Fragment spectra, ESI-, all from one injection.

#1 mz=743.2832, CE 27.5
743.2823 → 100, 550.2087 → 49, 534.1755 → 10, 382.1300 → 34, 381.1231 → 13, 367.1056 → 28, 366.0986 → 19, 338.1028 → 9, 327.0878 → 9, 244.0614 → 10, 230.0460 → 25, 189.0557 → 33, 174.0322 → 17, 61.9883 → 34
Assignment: Formula: undetermined. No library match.

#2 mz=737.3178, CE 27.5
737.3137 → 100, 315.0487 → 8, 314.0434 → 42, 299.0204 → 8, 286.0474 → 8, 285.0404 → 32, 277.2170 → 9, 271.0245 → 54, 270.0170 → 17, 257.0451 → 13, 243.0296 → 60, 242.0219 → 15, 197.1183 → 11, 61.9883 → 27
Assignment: Formula: undetermined. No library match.

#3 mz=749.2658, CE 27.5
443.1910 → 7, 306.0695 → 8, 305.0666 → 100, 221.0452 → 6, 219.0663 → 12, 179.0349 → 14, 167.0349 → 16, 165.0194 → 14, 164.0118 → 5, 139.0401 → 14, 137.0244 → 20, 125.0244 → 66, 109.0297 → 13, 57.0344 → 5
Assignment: By mass alone: 165.0194 C8H5O4-, 139.0401 C7H7O3-, 137.0244 C7H5O3-, 125.0244 C6H5O3-, 109.0297 C6H5O2-. Formula: undetermined. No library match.

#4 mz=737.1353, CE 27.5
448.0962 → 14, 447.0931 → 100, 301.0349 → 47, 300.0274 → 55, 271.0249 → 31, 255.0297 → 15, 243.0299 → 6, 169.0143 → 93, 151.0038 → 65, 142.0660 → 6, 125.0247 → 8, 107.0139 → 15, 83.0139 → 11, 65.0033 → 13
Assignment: By mass alone: 125.0247 C6H5O3-, 83.0139 C4H3O2-. Formula: undetermined. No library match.

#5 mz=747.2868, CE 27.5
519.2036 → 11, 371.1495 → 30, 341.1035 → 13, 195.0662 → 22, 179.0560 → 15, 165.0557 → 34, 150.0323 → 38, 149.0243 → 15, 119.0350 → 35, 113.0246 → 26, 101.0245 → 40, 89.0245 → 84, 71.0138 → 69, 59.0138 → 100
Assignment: Ion formula probably C37H47O16-. (p = 0.57).
Fragment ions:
m/z 519.2036 C30H31O8-
m/z 341.1035 C19H17O6-
m/z 195.0662 C10H11O4-
m/z 179.0560 C6H11O6-
m/z 165.0557 C9H9O3-
m/z 150.0323 C8H6O3-•
m/z 149.0243 C8H5O3-
m/z 119.0350 C4H7O4-
m/z 113.0246 C5H5O3-
m/z 101.0245 C4H5O3-
m/z 89.0245 C3H5O3-
m/z 71.0138 C3H3O2-
m/z 59.0138 C2H3O2-

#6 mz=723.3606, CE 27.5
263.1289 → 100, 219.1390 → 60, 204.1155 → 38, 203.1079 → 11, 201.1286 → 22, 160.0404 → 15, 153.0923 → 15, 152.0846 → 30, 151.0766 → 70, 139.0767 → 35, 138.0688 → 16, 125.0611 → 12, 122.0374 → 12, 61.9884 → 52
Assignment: By mass alone: 139.0767 C8H11O2-, 125.0611 C7H9O2-. Formula: undetermined. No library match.

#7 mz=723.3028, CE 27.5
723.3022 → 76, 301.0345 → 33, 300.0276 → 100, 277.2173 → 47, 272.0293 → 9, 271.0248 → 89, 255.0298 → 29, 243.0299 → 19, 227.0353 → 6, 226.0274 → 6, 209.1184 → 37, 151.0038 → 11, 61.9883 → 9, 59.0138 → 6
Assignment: [M-H]- of C39H48O13; probably CCC=CCC=CCC=CCCCCCCCC(=O)OCC1OC(Oc2c(-c3ccc(O)c(O)c3)oc3cc(O)cc(O)c3c2=O)C(O)C(O)C1O or a near isomer. (p = 0.72).
Fragment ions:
m/z 723.3022 C39H47O13- (precursor)
m/z 300.0276 C15H8O7-•
m/z 277.2173 C18H29O2-
m/z 243.0299 C13H7O5-
m/z 227.0353 C13H7O4-
m/z 209.1184 C12H17O3-
m/z 59.0138 C2H3O2-
Structure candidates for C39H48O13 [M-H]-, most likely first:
CCC=CCC=CCC=CCCCCCCCC(=O)OCC1OC(Oc2c(-c3ccc(O)c(O)c3)oc3cc(O)cc(O)c3c2=O)C(O)C(O)C1O: 72%
something else: 28%

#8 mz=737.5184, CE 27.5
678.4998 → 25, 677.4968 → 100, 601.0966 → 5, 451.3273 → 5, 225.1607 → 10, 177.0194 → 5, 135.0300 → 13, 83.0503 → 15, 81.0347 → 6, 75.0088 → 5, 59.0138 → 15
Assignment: By mass alone: 83.0503 C5H7O-, 81.0347 C5H5O-, 75.0088 C2H3O3-, 59.0138 C2H3O2-. Formula: undetermined. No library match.

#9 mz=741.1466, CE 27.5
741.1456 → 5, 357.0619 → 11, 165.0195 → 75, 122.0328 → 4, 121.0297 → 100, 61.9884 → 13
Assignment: Ion formula probably C38H29O16-. (p = 0.80).
Fragment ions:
m/z 741.1456 C38H29O16- (precursor)
m/z 357.0619 C18H13O8-
m/z 165.0195 C8H5O4-
m/z 121.0297 C7H5O2-

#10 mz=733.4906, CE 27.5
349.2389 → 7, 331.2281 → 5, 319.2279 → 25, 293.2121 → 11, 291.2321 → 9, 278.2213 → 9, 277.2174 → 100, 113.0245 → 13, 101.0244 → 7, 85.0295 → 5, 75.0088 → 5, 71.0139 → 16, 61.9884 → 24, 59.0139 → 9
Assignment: By mass alone: 113.0245 C5H5O3-, 101.0244 C4H5O3-, 85.0295 C4H5O2-, 75.0088 C2H3O3-, 71.0139 C3H3O2-, 59.0139 C2H3O2-. Formula: undetermined. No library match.

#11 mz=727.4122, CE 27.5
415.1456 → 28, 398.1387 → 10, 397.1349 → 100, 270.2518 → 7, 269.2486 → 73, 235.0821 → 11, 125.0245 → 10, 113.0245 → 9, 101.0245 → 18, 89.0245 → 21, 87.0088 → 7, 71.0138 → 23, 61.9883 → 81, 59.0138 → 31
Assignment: Ion formula probably C34H63O16-. (p = 0.58).
Fragment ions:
m/z 415.1456 C15H27O13-
m/z 397.1349 C15H25O12-
m/z 269.2486 C17H33O2-
m/z 235.0821 C9H15O7-
m/z 125.0245 C6H5O3-
m/z 113.0245 C5H5O3-
m/z 101.0245 C4H5O3-
m/z 89.0245 C3H5O3-
m/z 87.0088 C3H3O3-
m/z 71.0138 C3H3O2-
m/z 59.0138 C2H3O2-

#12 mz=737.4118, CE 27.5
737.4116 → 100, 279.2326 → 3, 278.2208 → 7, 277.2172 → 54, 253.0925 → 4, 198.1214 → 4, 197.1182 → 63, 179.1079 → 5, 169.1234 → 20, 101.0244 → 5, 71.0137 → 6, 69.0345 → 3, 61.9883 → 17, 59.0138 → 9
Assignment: Ion formula probably C39H61O13-. (p = 0.81).
Fragment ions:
m/z 737.4116 C39H61O13- (precursor)
m/z 277.2172 C18H29O2-
m/z 253.0925 C9H17O8-
m/z 197.1182 C11H17O3-
m/z 179.1079 C11H15O2-
m/z 169.1234 C10H17O2-
m/z 101.0244 C4H5O3-
m/z 71.0137 C3H3O2-
m/z 69.0345 C4H5O-
m/z 59.0138 C2H3O2-

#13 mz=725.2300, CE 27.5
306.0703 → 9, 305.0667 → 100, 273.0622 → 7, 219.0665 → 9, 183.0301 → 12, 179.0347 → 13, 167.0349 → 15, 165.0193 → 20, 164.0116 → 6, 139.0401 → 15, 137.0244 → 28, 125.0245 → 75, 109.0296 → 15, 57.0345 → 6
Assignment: Ion formula probably C33H41O18-. (p = 0.82).
Fragment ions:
m/z 305.0667 C15H13O7-
m/z 273.0622 C11H13O8-
m/z 219.0665 C12H11O4-
m/z 183.0301 C8H7O5-
m/z 179.0347 C9H7O4-
m/z 167.0349 C8H7O4-
m/z 165.0193 C8H5O4-
m/z 139.0401 C7H7O3-
m/z 137.0244 C7H5O3-
m/z 125.0245 C6H5O3-
m/z 109.0296 C6H5O2-
m/z 57.0345 C3H5O-

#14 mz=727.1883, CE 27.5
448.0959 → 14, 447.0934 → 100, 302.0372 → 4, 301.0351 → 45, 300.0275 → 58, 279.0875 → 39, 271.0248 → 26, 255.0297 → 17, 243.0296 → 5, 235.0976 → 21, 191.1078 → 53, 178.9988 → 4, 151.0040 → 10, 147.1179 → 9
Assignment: Ion formula probably C35H35O17-. (p = 0.69).
Fragment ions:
m/z 447.0934 C21H19O11-
m/z 300.0275 C15H8O7-•
m/z 279.0875 C14H15O6-
m/z 243.0296 C13H7O5-
m/z 235.0976 C13H15O4-
m/z 191.1078 C12H15O2-
m/z 147.1179 C11H15-

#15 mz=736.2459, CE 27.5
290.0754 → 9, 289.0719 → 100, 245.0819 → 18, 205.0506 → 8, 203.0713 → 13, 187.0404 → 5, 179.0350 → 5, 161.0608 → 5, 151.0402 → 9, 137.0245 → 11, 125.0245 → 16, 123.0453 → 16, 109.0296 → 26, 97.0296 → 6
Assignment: Tentative formulas, best first: C34H42NO17- (95% of fragment height). If right, neutral C34H43NO17, [M-H]-. Under C34H42NO17-: fragments: 289.0719 C15H13O6-, 245.0819 C14H13O4-, 205.0506 C11H9O4-, 203.0713 C12H11O3-, 187.0404 C11H7O3-, 179.0350 C9H7O4-, 161.0608 C10H9O2-, 151.0402 C8H7O3-, 137.0245 C7H5O3-, 125.0245 C6H5O3-, 123.0453 C7H7O2-, 109.0296 C6H5O2-, 97.0296 C5H5O2-. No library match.

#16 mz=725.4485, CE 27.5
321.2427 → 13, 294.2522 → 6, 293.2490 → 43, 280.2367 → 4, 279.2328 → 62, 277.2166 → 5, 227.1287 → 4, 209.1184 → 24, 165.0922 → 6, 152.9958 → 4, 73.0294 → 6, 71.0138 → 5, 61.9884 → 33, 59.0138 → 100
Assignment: Ion formula probably C39H65O12-. (p = 0.59).
Fragment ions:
m/z 293.2490 C19H33O2-
m/z 279.2328 C18H31O2-
m/z 227.1287 C12H19O4-
m/z 209.1184 C12H17O3-
m/z 165.0922 C10H13O2-
m/z 73.0294 C3H5O2-
m/z 71.0138 C3H3O2-
m/z 59.0138 C2H3O2-

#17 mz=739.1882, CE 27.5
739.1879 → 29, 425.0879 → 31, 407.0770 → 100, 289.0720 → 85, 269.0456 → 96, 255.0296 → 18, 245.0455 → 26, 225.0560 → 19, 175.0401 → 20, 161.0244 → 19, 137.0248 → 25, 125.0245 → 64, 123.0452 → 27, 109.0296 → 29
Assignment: Ion formula C36H35O17-; adduct and structure open. Class: Flavonoids. (p = 1.00).
Fragment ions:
m/z 739.1879 C36H35O17- (precursor)
m/z 425.0879 C22H17O9-
m/z 289.0720 C15H13O6-
m/z 269.0456 C15H9O5-
m/z 245.0455 C13H9O5-
m/z 225.0560 C14H9O3-
m/z 175.0401 C10H7O3-
m/z 161.0244 C9H5O3-
m/z 137.0248 C7H5O3-
m/z 125.0245 C6H5O3-
m/z 123.0452 C7H7O2-
m/z 109.0296 C6H5O2-

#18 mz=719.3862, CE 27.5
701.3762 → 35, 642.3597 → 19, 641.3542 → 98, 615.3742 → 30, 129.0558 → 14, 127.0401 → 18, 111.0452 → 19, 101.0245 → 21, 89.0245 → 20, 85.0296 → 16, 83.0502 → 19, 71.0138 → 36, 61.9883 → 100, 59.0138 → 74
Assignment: Ion formula probably C35H59O15-. (p = 0.57).
Fragment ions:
m/z 701.3762 C35H57O14- loss of H2O
m/z 641.3542 C33H53O12- loss of C2H6O3
m/z 129.0558 C6H9O3-
m/z 127.0401 C6H7O3-
m/z 111.0452 C6H7O2-
m/z 101.0245 C4H5O3-
m/z 89.0245 C3H5O3-
m/z 85.0296 C4H5O2-
m/z 83.0502 C5H7O-
m/z 71.0138 C3H3O2-
m/z 59.0138 C2H3O2-

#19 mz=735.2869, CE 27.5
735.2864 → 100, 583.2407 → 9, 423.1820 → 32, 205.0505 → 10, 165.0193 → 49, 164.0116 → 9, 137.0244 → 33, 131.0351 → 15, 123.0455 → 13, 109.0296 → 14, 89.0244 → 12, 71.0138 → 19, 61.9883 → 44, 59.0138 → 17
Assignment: Ion formula probably C36H47O16-. (p = 0.83).
Fragment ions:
m/z 735.2864 C36H47O16- (precursor)
m/z 583.2407 C28H39O13-
m/z 423.1820 C25H27O6-
m/z 205.0505 C11H9O4-
m/z 165.0193 C8H5O4-
m/z 137.0244 C7H5O3-
m/z 131.0351 C5H7O4-
m/z 123.0455 C7H7O2-
m/z 109.0296 C6H5O2-
m/z 89.0244 C3H5O3-
m/z 71.0138 C3H3O2-
m/z 59.0138 C2H3O2-

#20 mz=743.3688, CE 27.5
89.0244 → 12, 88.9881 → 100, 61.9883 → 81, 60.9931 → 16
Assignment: By mass alone: 89.0244 C3H5O3-. Formula: undetermined. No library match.

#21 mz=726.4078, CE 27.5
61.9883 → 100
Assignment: Ion formula probably C37H60NO13-. (p = 0.62).

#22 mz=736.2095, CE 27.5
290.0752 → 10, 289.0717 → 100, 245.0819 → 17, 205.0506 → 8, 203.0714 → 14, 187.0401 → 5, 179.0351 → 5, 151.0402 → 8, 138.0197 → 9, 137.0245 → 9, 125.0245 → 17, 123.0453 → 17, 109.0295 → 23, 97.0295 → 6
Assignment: Tentative formulas, best first: C33H38NO18- (100% of fragment height). If right, neutral C33H39NO18, [M-H]-. Under C33H38NO18-: assigned ions: 289.0717 C15H13O6-, 245.0819 C14H13O4-, 205.0506 C11H9O4-, 203.0714 C12H11O3-, 187.0401 C11H7O3-, 179.0351 C9H7O4-, 151.0402 C8H7O3-, 138.0197 C6H4NO3-, 137.0245 C7H5O3-, 125.0245 C6H5O3-, 123.0453 C7H7O2-, 109.0295 C6H5O2-, 97.0295 C5H5O2-. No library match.

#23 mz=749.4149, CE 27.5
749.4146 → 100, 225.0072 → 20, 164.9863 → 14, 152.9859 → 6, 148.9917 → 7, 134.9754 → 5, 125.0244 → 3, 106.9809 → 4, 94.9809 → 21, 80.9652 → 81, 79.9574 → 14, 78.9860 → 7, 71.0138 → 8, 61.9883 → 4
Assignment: Tentatively the lipid SQDG 28:2;O (C37H66O13S, [M-H]-). (p = 0.54).
Fragment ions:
m/z 749.4146 C37H65O13S- (precursor)
m/z 225.0072 C6H9O7S-
m/z 164.9863 C4H5O5S-
m/z 152.9859 C3H5O5S-
m/z 148.9917 C4H5O4S-
m/z 134.9754 C3H3O4S-
m/z 125.0244 C6H5O3-
m/z 106.9809 C2H3O3S-
m/z 94.9809 CH3O3S-
m/z 80.9652 HO3S-
m/z 78.9860 CH3O2S-
m/z 71.0138 C3H3O2-

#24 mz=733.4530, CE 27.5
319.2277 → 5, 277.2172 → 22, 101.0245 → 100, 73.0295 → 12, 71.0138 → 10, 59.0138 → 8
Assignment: By mass alone: 101.0245 C4H5O3-, 73.0295 C3H5O2-, 71.0138 C3H3O2-, 59.0138 C2H3O2-. Formula: undetermined. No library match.

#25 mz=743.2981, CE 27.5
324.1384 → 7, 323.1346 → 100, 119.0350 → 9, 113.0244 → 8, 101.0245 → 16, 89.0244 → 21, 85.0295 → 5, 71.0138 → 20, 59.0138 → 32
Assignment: By mass alone: 119.0350 C4H7O4-, 113.0244 C5H5O3-, 101.0245 C4H5O3-, 89.0244 C3H5O3-, 71.0138 C3H3O2-, 59.0138 C2H3O2-. Formula: undetermined. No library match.

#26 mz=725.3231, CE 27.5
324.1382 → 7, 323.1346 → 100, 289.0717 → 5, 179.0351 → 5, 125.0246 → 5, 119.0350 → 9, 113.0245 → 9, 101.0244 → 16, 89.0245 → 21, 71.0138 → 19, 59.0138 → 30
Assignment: Tentative formulas, best first: C32H53O18- (95% of fragment height). Under C32H53O18-: peaks explained: 323.1346 C13H23O9-, 289.0717 C15H13O6-, 179.0351 C9H7O4-, 125.0246 C6H5O3-, 119.0350 C4H7O4-, 113.0245 C5H5O3-, 101.0244 C4H5O3-, 89.0245 C3H5O3-, 71.0138 C3H3O2-, 59.0138 C2H3O2-. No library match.

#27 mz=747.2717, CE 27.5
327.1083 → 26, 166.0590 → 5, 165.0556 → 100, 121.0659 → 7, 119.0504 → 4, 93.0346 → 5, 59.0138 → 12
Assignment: By mass alone: 121.0659 C8H9O-, 93.0346 C6H5O-, 59.0138 C2H3O2-. Formula: undetermined. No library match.

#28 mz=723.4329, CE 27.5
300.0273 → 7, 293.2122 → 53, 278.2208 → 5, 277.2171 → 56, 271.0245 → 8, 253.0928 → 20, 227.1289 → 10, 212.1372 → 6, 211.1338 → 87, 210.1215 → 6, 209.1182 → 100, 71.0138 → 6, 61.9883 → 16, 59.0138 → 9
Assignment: By mass alone: 71.0138 C3H3O2-, 59.0138 C2H3O2-. Formula: undetermined. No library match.

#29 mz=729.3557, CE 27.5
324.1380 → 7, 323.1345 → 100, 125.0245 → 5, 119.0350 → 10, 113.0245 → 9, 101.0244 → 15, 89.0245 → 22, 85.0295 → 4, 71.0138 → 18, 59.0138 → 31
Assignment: By mass alone: 125.0245 C6H5O3-, 119.0350 C4H7O4-, 113.0245 C5H5O3-, 101.0244 C4H5O3-, 89.0245 C3H5O3-, 71.0138 C3H3O2-, 59.0138 C2H3O2-. Formula: undetermined. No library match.

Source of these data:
Species named by the depositors: Laurus nobilis
MS platform: Q Exactive
Study: Reference metabolome of Laurus nobilis, several tissues, redundant spectra removed
